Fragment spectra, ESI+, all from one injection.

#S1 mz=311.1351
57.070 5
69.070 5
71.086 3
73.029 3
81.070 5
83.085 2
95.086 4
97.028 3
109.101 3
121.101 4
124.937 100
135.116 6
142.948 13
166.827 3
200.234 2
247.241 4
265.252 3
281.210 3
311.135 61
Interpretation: Tentative composition C16H20N2NaO3+. This ion alone may not settle the call. Some main peaks are unassigned, so the spectrum may be mixed. Observed at 2.4 min.

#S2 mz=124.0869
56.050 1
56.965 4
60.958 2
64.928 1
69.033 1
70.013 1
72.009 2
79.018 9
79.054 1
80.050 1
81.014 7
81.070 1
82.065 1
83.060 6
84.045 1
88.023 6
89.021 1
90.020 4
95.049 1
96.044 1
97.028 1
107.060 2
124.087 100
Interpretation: Tentative composition C6H10N3+. Observed at 2.5 min.

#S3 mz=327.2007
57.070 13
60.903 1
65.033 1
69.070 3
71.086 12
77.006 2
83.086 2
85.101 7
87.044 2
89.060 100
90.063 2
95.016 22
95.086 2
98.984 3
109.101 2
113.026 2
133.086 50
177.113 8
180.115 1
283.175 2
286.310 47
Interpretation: [M+H]+ of C14H30O8; best candidate, uncertain: heptaethylene glycol, OCCOCCOCCOCCOCCOCCOCCO. Class: Organooxygen compounds. Estimated probability 0.61. Observed at 2.5 min.
Peak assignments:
  177.113 = C8H17O4+
  133.086 = C6H13O3+
  89.060 = C4H9O2+
  85.101 = C6H13+
  71.086 = C5H11+
  57.070 = C4H9+
Structure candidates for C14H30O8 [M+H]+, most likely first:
  heptaethylene glycol, OCCOCCOCCOCCOCCOCCOCCO: 0.61
  not listed: 0.39

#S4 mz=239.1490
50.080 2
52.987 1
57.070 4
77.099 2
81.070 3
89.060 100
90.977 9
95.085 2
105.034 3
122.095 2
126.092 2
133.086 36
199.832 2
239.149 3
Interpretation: Likely pentaethylene glycol, OCCOCCOCCOCCOCCO or a close isomer (C10H22O6, [M+H]+). Class: Organooxygen compounds. Estimated probability 0.83. Observed at 2.5 min.
Peak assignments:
  239.149 = C10H23O6+ (precursor)
  133.086 = C6H13O3+
  89.060 = C4H9O2+
Structure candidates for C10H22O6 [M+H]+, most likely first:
  pentaethylene glycol, OCCOCCOCCOCCOCCO: 0.45
  not listed: 0.55

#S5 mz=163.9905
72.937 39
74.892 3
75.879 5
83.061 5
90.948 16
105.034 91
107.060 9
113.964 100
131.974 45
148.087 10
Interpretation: Reads as inorganic or metal-containing ion. Estimated probability 0.80. Observed at 2.5 min.

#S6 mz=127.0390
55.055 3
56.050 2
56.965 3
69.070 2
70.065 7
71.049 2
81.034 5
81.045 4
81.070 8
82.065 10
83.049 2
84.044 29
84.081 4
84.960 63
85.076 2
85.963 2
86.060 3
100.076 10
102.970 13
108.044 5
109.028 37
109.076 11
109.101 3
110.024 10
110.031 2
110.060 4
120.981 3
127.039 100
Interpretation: Mass differences fit H2O to 109.028. No formula scored well. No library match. Observed at 2.5 min.

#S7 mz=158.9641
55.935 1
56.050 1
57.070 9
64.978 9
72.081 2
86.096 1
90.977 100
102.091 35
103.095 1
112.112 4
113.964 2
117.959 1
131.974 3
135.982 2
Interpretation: No formula scored well. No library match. Observed at 2.5 min.

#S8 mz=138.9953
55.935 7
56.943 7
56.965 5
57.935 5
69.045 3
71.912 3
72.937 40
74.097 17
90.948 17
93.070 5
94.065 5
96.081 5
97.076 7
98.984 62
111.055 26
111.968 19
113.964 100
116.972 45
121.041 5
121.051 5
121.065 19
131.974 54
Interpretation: Likely iron adduct ion: FeC4H7N2+. Estimated probability 0.95. Observed at 2.6 min.

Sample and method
Acquired on: Q Exactive
Study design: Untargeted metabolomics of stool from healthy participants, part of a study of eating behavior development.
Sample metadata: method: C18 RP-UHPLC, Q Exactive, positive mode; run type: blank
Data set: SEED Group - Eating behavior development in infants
